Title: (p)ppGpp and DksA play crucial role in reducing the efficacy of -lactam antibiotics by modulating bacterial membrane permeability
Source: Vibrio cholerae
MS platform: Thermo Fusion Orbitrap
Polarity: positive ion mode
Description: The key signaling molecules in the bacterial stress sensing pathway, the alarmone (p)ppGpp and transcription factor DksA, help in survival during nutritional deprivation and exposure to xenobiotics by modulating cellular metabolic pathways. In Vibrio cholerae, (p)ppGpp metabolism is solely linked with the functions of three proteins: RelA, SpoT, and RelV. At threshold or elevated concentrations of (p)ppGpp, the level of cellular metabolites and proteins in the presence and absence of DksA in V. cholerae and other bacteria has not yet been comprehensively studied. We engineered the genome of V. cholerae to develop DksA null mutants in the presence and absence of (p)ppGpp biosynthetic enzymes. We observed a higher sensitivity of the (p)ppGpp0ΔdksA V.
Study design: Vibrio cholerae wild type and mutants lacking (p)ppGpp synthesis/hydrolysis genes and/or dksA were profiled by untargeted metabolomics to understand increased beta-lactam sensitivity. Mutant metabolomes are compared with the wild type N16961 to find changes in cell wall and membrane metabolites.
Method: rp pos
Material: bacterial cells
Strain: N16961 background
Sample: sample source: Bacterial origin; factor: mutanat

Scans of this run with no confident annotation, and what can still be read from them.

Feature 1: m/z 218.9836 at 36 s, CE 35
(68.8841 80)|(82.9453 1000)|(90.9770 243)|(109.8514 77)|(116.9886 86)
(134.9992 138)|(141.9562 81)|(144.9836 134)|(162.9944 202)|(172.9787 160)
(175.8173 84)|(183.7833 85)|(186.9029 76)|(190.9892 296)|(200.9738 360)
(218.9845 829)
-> Reads as inorganic or metal-containing ion. Estimated probability 0.80.

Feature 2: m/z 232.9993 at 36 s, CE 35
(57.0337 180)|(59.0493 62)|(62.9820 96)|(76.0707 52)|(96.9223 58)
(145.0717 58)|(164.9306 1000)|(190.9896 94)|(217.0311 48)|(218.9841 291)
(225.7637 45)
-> No annotation.

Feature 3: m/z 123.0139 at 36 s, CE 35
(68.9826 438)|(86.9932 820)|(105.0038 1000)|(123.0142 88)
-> Likely magnesium adduct ion: MgCH7O5+. Estimated probability 0.62.

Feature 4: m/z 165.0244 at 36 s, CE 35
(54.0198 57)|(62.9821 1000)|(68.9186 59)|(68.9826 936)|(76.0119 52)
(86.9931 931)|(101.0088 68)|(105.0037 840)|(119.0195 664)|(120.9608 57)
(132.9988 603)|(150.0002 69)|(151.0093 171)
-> Mass differences fit CH4O to 132.9988, CH2O2 to 119.0195, C2H4O2 to 105.0037.

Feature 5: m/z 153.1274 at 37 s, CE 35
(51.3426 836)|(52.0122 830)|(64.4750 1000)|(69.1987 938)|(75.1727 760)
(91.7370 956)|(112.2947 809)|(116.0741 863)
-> Composition C10H17O+; not identified further. A better scan would help confirm this. Much of the strong signal is not assigned to this ion.

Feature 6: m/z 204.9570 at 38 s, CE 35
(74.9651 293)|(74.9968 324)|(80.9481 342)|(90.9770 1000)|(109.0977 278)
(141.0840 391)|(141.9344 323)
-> Reads as inorganic or metal-containing ion. Estimated probability 0.65.

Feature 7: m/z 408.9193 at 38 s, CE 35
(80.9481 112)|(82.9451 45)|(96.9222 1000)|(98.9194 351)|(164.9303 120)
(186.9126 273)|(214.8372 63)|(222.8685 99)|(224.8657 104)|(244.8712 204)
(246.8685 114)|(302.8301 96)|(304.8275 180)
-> Reads as inorganic or metal-containing ion. Estimated probability 0.80.

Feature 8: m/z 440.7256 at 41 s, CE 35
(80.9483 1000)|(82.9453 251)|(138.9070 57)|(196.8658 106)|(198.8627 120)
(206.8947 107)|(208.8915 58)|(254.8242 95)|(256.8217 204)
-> Reads as inorganic or metal-containing ion. Estimated probability 0.80.

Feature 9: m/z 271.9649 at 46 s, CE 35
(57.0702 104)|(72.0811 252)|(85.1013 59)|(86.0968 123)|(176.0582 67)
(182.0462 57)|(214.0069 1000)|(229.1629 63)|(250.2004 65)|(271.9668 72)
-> Low-mass fragments fit 57.0702 C4H9+.

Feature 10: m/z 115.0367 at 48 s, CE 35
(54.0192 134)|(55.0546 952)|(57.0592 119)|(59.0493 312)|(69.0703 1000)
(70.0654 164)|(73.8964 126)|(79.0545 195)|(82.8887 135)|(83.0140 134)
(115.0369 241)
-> Low-mass fragments fit 59.0493 C3H7O+.

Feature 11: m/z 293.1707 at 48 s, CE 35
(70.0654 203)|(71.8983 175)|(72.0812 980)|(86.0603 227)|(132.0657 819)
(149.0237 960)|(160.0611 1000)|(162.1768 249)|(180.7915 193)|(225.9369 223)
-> [M+H]+ of C12H24N2O6; best candidate, uncertain: CN(C)CCOCCOCCN(CC(=O)O)CC(=O)O. Estimated probability 0.60.
Possible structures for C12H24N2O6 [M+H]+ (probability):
- CN(C)CCOCCOCCN(CC(=O)O)CC(=O)O: 0.60
- not listed: 0.40
Fragment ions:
- 160.0611 = C6H10NO4+
- 149.0237 = C8H5O3+
- 132.0657 = C5H10NO3+
- 86.0603 = C4H8NO+
- 72.0812 = C4H10N+
- 70.0654 = C4H8N+

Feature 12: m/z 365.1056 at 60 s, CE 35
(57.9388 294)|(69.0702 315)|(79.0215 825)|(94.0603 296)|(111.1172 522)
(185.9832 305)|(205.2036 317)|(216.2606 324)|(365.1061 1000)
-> Ion formula probably C12H22NaO11+. A better scan would help confirm this.

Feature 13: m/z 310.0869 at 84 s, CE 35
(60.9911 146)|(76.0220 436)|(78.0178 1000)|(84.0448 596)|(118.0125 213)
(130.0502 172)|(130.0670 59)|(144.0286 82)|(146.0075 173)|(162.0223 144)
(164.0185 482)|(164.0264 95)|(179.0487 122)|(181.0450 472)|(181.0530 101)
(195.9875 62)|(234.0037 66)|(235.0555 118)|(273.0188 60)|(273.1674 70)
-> Mass differences fit C2H5NO2 to 235.0555, C5H7NO3 to 181.0450. Low-mass fragments fit 130.0502 C5H8NO3+, 84.0448 C4H6NO+. Commonly read as 84.0448 (glutamate or glutamine fragment), though other structures fit.

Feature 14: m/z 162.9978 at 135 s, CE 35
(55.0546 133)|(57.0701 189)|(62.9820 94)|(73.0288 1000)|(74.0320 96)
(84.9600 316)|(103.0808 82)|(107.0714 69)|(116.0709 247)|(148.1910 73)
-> No annotation. The spectrum may be mixed.

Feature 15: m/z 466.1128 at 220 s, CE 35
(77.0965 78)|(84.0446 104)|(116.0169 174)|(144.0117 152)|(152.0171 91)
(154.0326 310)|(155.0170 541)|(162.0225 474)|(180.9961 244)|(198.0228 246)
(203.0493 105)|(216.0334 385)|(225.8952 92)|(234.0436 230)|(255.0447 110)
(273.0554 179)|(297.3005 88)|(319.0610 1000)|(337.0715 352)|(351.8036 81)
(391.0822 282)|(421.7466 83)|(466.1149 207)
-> Ion C16H24N3O11S+, likely [M+H]+ of C16H23N3O11S; structure open. Estimated probability 0.84.
Fragment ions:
- 466.1149 = precursor
- 391.0822 = C14H19N2O9S+ (loss of C2H5NO2)
- 337.0715 = C11H17N2O8S+
- 319.0610 = C11H15N2O7S+
- 273.0554 = C10H13N2O5S+
- 255.0447 = C10H11N2O4S+
- 234.0436 = C8H12NO5S+
- 216.0334 = C8H10NO4S+
- 198.0228 = C8H8NO3S+
- 180.9961 = C8H5O3S+
- 162.0225 = C5H8NO3S+
- 155.0170 = C7H7O2S+
- 154.0326 = C7H8NOS+
- 152.0171 = C7H6NOS+
- 144.0117 = C5H6NO2S+
- 116.0169 = C4H6NOS+
- 84.0446 = C4H6NO+

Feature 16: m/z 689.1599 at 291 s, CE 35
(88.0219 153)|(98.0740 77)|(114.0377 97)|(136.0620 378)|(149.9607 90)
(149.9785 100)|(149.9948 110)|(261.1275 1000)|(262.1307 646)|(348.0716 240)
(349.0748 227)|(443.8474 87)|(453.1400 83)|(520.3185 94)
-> [M+H]+ of C21H35N7O13P2S: 3'-Dephosphocoenzyme A, CC(C)(COP(=O)(O)OP(=O)(O)OCC1OC(n2cnc3c(N)ncnc32)C(O)C1O)C(O)C(=O)NCCC(=O)NCCS. The selected precursor is its M+1 isotope peak. Estimated probability 0.92.

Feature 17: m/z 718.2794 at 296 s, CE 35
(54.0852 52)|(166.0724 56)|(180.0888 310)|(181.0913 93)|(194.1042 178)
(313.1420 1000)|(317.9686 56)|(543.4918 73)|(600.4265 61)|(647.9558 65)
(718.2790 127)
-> [M+H]+ of C30H39N9O12; best candidate, uncertain: 5-methyltetrahydropteroyltri-glutamic acid, CN1c2c(nc(N)[nH]c2=O)NCC1CNc1ccc(C(=O)NC(CCC(=O)NC(CCC(=O)NC(CCC(=O)O)C(=O)O)C(=O)O)C(=O)O)cc1. Estimated probability 0.58.
Possible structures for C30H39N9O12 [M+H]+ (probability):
- 5-methyltetrahydropteroyltri-glutamic acid, CN1c2c(nc(N)[nH]c2=O)NCC1CNc1ccc(C(=O)NC(CCC(=O)NC(CCC(=O)NC(CCC(=O)O)C(=O)O)C(=O)O)C(=O)O)cc1: 0.58
- not listed: 0.42
Fragment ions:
- 718.2790 = precursor
- 313.1420 = C15H17N6O2+
- 194.1042 = C8H12N5O+
- 180.0888 = C7H10N5O+

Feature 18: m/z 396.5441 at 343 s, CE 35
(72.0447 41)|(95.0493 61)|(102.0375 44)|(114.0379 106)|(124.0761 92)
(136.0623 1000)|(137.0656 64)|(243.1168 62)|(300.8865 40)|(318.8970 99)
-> Reads as multiply charged ion. Another ion of the same compound would help confirm this. Estimated probability 0.90. The spectrum may be mixed.

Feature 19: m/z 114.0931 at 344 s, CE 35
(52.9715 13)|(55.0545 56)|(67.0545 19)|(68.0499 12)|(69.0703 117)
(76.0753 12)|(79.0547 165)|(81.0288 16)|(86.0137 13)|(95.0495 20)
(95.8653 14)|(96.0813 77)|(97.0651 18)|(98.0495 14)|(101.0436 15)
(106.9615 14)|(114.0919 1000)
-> Ion C6H12NO+, likely [M+H]+ of C6H11NO; structure open. Estimated probability 0.82.
Fragment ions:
- 114.0919 = precursor
- 97.0651 = C6H9O+ (loss of NH3)
- 96.0813 = C6H10N+ (loss of H2O)
- 79.0547 = C6H7+ (loss of H2O + NH3)
- 76.0753 = C3H10NO+ (loss of C3H2)
- 69.0703 = C5H9+ (loss of CH3NO)
- 68.0499 = C4H6N+ (loss of C2H6O)
- 67.0545 = C5H7+ (loss of CH5NO)
- 55.0545 = C4H7+ (loss of C2H5NO)
